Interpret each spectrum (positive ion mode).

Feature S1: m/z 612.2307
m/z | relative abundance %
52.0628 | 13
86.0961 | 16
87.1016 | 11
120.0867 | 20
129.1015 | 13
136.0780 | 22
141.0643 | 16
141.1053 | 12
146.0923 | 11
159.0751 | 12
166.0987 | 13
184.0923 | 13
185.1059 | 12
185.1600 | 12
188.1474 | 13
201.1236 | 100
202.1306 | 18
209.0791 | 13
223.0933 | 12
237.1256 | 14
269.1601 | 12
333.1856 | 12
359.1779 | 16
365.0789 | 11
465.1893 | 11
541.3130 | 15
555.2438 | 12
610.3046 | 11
By mass alone: 86.0961 C5H12N+. No confident formula. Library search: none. Observed at 3.3 min.

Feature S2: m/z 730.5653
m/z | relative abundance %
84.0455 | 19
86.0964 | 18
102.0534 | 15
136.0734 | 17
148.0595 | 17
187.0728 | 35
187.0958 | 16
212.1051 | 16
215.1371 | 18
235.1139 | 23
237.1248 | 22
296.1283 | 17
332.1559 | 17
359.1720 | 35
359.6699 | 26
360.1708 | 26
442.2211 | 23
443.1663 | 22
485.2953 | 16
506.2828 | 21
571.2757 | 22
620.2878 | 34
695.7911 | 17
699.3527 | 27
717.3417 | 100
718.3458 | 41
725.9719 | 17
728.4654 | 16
By mass alone: 86.0964 C5H12N+, 84.0455 C4H6NO+. No confident formula. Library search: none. Observed at 3.4 min.

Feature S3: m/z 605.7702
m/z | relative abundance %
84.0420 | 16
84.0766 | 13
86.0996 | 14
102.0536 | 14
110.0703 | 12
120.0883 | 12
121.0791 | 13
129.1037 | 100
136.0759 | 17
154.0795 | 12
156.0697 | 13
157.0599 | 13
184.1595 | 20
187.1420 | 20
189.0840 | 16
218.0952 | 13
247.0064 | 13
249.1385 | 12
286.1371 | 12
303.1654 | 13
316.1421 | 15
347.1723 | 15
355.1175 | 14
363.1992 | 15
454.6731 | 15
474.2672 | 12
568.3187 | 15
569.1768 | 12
By mass alone: 102.0536 C4H8NO2+. No confident formula. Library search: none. Observed at 4.3 min.

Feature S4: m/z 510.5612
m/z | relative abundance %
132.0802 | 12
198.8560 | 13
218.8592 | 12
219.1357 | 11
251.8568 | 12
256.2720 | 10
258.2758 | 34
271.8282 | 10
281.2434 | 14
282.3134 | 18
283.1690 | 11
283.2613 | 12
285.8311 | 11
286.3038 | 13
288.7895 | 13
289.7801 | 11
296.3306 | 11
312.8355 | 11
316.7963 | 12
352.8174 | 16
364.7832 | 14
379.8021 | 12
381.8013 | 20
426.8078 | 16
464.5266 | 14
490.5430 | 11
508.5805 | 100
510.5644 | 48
Best ion formula, uncertain: C34H72NO+. This scan alone may not settle the call. Much of the strong signal is not assigned to this ion. Observed at 10.8 min.

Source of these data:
Study organism: Homo sapiens
MS platform: maXis
Preparation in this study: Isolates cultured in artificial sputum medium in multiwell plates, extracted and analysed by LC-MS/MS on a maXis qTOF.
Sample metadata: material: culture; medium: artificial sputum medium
Data set: CF Strains ASM Media
